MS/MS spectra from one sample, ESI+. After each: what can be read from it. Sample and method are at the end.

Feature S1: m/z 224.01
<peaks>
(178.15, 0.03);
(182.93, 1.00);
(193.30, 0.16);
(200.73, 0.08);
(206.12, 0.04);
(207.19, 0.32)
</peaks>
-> Likely inorganic or metal-containing ion. This scan alone may not settle the call. (p = 0.77). RT = 506 s Energy setting: 35.

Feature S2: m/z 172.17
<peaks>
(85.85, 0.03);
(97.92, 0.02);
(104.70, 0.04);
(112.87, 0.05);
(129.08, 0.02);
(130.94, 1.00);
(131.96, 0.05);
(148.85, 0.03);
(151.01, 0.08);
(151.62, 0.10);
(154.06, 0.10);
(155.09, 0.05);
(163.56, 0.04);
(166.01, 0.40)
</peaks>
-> Ion formula probably C10H22NO+. The call may need more than this one scan. RT = 508 s Energy setting: 35.

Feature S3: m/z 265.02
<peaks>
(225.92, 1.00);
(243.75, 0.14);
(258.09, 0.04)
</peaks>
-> Likely inorganic or metal-containing ion. This scan alone may not settle the call. (p = 0.78). RT = 591 s Energy setting: 35.

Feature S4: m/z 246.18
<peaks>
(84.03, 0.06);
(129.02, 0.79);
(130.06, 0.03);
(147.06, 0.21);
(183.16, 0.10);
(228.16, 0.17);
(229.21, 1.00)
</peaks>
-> Ion formula probably C11H24N3O3+. The call may need more than this one scan. RT = 723 s Energy setting: 35.

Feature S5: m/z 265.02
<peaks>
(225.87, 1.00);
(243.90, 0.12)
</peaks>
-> Likely inorganic or metal-containing ion. This scan alone may not settle the call. (p = 0.78). RT = 588 s Energy setting: 35.

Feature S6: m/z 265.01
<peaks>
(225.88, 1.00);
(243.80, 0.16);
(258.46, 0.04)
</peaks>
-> Likely inorganic or metal-containing ion. This scan alone may not settle the call. (p = 0.78). RT = 564 s Energy setting: 35.

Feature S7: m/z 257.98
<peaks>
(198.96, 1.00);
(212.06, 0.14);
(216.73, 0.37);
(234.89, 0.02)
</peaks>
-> Likely inorganic or metal-containing ion. This scan alone may not settle the call. (p = 0.78). RT = 582 s Energy setting: 35.

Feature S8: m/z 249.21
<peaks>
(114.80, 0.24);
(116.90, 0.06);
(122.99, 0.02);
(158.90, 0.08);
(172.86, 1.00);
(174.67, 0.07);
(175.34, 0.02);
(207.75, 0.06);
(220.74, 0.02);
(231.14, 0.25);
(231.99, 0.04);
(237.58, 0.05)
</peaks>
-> Ion formula probably C13H29O4+. The call may need more than this one scan. RT = 515 s Energy setting: 35.

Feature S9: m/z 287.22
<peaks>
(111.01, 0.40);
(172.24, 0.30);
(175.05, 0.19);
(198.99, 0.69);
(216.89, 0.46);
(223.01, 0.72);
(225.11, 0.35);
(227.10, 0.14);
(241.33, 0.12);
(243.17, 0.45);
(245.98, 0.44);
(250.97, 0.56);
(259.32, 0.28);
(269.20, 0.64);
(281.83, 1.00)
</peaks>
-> Ion formula probably C16H31O4+. The call may need more than this one scan. RT = 493 s Energy setting: 35.

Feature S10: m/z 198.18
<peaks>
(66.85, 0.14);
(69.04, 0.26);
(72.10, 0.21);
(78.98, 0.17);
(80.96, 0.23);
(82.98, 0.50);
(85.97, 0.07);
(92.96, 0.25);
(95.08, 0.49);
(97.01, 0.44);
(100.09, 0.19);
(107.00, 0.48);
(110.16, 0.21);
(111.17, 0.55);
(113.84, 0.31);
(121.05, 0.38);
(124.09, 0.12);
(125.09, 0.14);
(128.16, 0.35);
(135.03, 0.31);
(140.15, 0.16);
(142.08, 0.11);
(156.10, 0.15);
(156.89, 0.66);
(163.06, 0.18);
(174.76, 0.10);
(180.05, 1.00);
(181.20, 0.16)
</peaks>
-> Ion formula probably C12H24NO+. The call may need more than this one scan. RT = 482 s Energy setting: 35.

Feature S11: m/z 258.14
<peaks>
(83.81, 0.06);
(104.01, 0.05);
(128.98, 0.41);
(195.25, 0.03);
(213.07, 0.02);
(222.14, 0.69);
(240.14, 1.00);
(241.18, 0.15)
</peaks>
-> Ion formula probably C11H20N3O4+. The call may need more than this one scan. RT = 728 s Energy setting: 35.

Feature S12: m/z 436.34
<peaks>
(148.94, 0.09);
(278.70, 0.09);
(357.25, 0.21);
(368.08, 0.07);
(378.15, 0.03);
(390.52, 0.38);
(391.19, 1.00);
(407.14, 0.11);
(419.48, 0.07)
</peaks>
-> Ion formula probably C26H46NO4+. The call may need more than this one scan. RT = 489 s Energy setting: 35.

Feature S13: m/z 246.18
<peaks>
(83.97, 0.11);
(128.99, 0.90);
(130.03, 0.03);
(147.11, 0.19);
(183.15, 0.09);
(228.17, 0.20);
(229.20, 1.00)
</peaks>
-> Ion formula probably C11H24N3O3+. The call may need more than this one scan. RT = 720 s Energy setting: 35.

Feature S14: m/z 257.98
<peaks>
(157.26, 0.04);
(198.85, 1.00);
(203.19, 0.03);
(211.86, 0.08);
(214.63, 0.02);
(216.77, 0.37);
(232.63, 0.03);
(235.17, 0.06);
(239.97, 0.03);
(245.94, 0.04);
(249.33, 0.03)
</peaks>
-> Likely inorganic or metal-containing ion. This scan alone may not settle the call. (p = 0.78). RT = 585 s Energy setting: 35.

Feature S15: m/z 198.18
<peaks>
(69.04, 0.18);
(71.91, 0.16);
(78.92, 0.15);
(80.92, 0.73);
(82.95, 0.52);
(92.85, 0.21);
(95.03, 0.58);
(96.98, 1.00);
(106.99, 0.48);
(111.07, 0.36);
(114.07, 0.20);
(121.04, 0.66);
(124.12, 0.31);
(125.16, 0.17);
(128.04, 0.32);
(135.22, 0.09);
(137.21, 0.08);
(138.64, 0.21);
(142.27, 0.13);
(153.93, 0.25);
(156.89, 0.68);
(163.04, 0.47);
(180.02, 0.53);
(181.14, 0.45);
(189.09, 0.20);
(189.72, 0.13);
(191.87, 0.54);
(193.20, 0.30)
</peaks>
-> Ion formula probably C12H24NO+. The call may need more than this one scan. RT = 505 s Energy setting: 35.

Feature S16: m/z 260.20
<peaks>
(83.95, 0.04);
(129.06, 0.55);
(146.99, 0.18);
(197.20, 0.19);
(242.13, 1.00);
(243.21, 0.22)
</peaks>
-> Ion formula probably C12H26N3O3+. The call may need more than this one scan. RT = 718 s Energy setting: 35.

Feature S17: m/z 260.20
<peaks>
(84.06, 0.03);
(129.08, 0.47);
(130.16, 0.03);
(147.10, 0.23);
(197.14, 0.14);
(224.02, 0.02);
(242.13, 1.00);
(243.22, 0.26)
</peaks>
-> Ion formula probably C12H26N3O3+. The call may need more than this one scan. RT = 720 s Energy setting: 35.

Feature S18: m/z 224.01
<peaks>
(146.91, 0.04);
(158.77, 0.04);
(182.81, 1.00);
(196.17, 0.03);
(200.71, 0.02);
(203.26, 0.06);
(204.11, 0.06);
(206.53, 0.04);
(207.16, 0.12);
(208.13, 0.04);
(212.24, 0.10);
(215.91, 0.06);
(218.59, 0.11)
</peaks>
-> Likely inorganic or metal-containing ion. This scan alone may not settle the call. (p = 0.74). RT = 497 s Energy setting: 35.

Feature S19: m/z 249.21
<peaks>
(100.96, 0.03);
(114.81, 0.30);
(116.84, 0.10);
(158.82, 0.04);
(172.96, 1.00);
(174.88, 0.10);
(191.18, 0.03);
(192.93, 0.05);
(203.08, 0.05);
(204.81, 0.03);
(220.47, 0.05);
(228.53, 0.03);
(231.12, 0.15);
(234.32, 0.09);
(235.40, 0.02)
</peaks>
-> Ion formula probably C13H29O4+. The call may need more than this one scan. RT = 488 s Energy setting: 35.

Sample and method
Listed for the study as a whole: food metagenome, blank sample
MS platform: LTQ-FT (Thermo Fisher Scientific)
Sample: organism: food metagenome; food: Cheese (Parmesan)
Title: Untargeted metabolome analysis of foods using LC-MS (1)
